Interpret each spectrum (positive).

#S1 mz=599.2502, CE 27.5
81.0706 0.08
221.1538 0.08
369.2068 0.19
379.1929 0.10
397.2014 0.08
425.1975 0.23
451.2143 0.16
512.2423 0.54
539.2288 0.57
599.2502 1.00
Ranked ion formulas (unconfirmed): C33H35N4O7+ 0.58. The first would be C33H34N4O7 as [M+H]+. If C33H35N4O7+: peaks explained: 539.2288 C31H31N4O5+, 451.2143 C28H27N4O2+, 379.1929 C25H23N4+. Losses from the precursor: C2H4O2 to 539.2288.

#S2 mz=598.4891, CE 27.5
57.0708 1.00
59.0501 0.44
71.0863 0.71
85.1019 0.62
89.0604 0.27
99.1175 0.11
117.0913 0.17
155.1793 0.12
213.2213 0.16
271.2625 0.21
Main product ions: 213.2213 C14H29O+, 117.0913 C6H13O2+, 85.1019 C6H13+, 71.0863 C5H11+, 59.0501 C3H7O+, 57.0708 C4H9+. Tentatively CCCCCCCCCCCCCCCOCCOCCOCCOCCOCCOCCOCCOCCO or a related isomer (C31H64O9, [M+NH4]+). Estimated probability 0.52.
Structure candidates for C31H64O9 [M+NH4]+, most likely first: CCCCCCCCCCCCOCC(C)OCC(C)OCC(C)OCCOCCOCCOCCOCCO 0.20; CCCCCCCCCCCCCCCOCCOCCOCCOCCOCCOCCOCCOCCO 0.12; CCCCCCCCCCCCCOCC(C)OCC(C)OCCOCCOCCOCCOCCOCCO 0.06; other 0.62

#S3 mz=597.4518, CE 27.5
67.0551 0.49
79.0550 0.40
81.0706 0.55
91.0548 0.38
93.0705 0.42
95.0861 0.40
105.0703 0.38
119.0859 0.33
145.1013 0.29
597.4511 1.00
Fragment formulas: 93.0705 C7H9+, 81.0706 C6H9+, 67.0551 C5H7+. Ion C36H62NaO5+, likely [M+Na]+ of C36H62O5; structure open. Estimated probability 0.73.

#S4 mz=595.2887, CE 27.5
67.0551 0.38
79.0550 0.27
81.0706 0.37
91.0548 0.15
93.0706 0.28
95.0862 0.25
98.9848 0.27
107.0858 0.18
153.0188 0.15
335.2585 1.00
Fragment formulas: 335.2585 C21H35O3+, 93.0706 C7H9+, 81.0706 C6H9+, 67.0551 C5H7+. Probably LPI 18:3, C27H47O12P, as [M+H]+. Estimated probability 0.70.

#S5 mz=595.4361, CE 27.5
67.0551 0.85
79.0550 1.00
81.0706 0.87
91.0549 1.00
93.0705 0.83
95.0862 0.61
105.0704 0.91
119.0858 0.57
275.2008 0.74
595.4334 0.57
Small ions: 119.0858 C9H11+, 105.0704 C8H9+, 95.0862 C7H11+, 93.0705 C7H9+, 91.0549 C7H7+. Possible markers: 91.0549 (benzyl or tropylium).

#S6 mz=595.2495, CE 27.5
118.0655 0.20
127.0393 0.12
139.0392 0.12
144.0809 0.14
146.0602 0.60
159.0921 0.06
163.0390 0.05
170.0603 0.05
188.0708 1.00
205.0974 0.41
Ranked ion formulas (unconfirmed): C28H39N2O12+ 0.39. Small ions: 159.0921 C10H11N2+, 144.0809 C10H10N+, 139.0392 C7H7O3+, 127.0393 C6H7O3+, 118.0655 C8H8N+.

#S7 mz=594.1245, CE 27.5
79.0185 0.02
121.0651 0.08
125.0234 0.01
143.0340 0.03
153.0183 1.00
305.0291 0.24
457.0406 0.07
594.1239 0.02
Fragment formulas: 457.0406 C21H13O12+, 305.0291 C14H9O8+, 153.0183 C7H5O4+, 121.0651 C8H9O+. Tentative composition C29H24NO13+. Estimated probability 0.89.

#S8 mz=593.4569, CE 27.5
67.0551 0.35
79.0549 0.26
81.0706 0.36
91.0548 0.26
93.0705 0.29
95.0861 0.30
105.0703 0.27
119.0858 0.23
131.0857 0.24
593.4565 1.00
Ion C39H61O4+, likely [M+H-H2O]+ of C39H62O5; structure open. Estimated probability 0.77.

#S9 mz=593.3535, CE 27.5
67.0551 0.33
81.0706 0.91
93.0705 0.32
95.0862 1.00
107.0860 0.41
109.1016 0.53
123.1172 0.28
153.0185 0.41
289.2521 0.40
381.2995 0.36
Small ions: 123.1172 C9H15+, 109.1016 C8H13+, 107.0860 C8H11+, 95.0862 C7H11+, 93.0705 C7H9+.

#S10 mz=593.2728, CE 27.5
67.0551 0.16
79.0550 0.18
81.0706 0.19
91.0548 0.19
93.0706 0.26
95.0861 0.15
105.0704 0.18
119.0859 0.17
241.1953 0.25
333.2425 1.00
Main product ions: 333.2425 C21H33O3+, 241.1953 C18H25+, 93.0706 C7H9+, 91.0548 C7H7+. Probably LPI 18:4, C27H45O12P, as [M+H]+. Estimated probability 0.76.

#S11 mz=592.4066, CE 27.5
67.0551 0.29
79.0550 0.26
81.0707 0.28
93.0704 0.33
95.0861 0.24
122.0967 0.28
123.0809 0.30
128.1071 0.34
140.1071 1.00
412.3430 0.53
Fragments: 412.3430 C24H46NO4+, 140.1071 C8H14NO+, 128.1071 C7H14NO+, 93.0704 C7H9+. Probably HexCer 24:1;O4, C30H57NO10, as [M+H]+. Estimated probability 0.74.

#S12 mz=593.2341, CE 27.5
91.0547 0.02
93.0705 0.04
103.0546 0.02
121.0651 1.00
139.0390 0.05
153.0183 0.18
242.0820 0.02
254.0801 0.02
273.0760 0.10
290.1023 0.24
Ranked ion formulas (unconfirmed): C28H37N2O12+ 0.51. If C28H37N2O12+: assigned ions: 290.1023 C15H16NO5+, 153.0183 C7H5O4+, 121.0651 C8H9O+.

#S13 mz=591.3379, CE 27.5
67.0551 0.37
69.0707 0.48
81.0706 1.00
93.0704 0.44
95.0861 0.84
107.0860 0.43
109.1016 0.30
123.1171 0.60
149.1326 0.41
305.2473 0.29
Small ions: 149.1326 C11H17+, 123.1171 C9H15+, 109.1016 C8H13+, 107.0860 C8H11+, 95.0861 C7H11+, 93.0704 C7H9+.

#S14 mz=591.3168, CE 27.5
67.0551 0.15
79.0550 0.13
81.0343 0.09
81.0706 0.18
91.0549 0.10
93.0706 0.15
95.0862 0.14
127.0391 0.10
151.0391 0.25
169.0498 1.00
Peaks explained: 169.0498 C8H9O4+, 151.0391 C8H7O3+. Tentative composition C32H47O10+. Estimated probability 0.63.

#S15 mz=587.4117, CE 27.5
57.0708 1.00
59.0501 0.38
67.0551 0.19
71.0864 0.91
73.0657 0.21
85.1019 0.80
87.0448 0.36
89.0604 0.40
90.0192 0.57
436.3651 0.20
Not annotated.

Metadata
Species named by the depositors: Calliandra haematocephala
MS platform: Q Exactive
Project: Reference metabolome of Calliandra haematocephala, several tissues, redundant spectra removed
